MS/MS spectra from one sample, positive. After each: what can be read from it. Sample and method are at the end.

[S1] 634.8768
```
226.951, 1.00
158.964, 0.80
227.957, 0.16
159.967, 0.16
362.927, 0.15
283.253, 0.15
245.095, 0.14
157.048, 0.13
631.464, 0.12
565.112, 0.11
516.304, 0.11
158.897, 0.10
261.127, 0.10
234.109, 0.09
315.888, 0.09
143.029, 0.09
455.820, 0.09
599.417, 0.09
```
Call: Reads as inorganic or metal-containing ion. A better scan would help confirm this. Retention 13.9 min.

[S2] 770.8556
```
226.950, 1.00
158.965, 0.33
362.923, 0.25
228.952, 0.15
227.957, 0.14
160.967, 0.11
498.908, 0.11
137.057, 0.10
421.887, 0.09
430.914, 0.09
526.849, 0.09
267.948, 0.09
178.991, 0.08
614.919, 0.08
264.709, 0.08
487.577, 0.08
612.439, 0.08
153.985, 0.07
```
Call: Probably not a sample metabolite as such: salt cluster ion, C11H7O18F6Na10+. A better scan would help confirm this. Retention 13.9 min.

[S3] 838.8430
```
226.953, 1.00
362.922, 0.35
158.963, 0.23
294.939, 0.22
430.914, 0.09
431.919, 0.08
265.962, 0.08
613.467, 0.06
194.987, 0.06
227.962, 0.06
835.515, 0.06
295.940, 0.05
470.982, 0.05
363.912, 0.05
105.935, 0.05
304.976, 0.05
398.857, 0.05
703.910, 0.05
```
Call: Probably not a sample metabolite as such: salt cluster ion, C12H12O24Na13+. A better scan would help confirm this. Retention 13.9 min.

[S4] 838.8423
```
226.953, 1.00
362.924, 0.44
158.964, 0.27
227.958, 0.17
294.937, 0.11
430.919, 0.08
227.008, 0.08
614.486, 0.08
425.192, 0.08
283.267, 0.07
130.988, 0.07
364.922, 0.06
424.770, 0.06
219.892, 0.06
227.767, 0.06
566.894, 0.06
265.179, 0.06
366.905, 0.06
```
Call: Probably not a sample metabolite as such: salt cluster ion, C12H12O24Na13+. A better scan would help confirm this. Retention 13.9 min.

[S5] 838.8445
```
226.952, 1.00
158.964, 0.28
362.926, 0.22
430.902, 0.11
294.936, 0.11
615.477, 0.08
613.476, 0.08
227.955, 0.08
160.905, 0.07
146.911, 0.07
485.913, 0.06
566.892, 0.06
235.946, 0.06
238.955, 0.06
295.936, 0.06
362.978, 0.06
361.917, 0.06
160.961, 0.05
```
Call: Probably not a sample metabolite as such: salt cluster ion, C12H8O20F6Na11+. A better scan would help confirm this. Retention 13.9 min.

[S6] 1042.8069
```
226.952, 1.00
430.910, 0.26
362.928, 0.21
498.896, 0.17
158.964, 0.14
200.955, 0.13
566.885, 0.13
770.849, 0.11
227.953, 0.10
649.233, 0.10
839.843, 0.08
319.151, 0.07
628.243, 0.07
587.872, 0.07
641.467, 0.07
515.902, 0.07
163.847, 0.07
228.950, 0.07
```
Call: Ion formula probably C64H109NNaO8+. This ion alone may not settle the call. Much of the strong signal is not assigned to this ion. Retention 13.9 min.

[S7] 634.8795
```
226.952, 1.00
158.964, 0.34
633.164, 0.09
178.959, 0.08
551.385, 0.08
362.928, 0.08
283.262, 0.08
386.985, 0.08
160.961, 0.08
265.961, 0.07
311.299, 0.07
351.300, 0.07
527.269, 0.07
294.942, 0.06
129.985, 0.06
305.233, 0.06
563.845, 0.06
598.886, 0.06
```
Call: Reads as inorganic or metal-containing ion. A better scan would help confirm this. Retention 13.9 min.

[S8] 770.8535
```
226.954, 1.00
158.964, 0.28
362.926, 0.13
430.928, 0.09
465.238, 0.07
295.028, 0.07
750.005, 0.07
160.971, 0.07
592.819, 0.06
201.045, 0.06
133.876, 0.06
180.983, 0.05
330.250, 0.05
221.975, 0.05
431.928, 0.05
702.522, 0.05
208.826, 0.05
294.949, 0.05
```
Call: Probably not a sample metabolite as such: salt cluster ion, C11H7O18F6Na10+. A better scan would help confirm this. Retention 13.9 min.

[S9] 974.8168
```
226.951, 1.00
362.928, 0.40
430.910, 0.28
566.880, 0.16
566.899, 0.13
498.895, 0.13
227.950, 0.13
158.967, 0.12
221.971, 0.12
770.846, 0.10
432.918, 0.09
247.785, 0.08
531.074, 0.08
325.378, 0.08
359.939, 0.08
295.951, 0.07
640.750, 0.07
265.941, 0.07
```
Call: Ion formula probably C63H108NO6+. Much of the strong signal is not assigned to this ion. Retention 14.0 min.

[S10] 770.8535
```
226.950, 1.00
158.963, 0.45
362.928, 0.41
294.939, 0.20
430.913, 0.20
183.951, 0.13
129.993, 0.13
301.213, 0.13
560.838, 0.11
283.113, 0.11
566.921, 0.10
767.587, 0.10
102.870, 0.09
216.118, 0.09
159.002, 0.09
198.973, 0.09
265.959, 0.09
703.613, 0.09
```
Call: Probably not a sample metabolite as such: salt cluster ion, C11H7O18F6Na10+. A better scan would help confirm this. Retention 13.9 min.

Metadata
Sample origin: Psychotria gracilenta
Instrument: impact
Preparation in this study: Plant extracts analysed at 10x, 20x or 100x dilution by LC-MS/MS on a Bruker impact QTOF.
Study design: Leaf extracts of several Rubiaceae species (Psychotria, Palicourea, Coussarea) were profiled by LC-MS for metabolite comparison across species. Samples were run at different dilutions with several biological replicates per species.
Dose: 10x dilution
Material: plant extract
Dataset: Psychotria Plant Extracts
Tags: Psychotria, Plant
Repository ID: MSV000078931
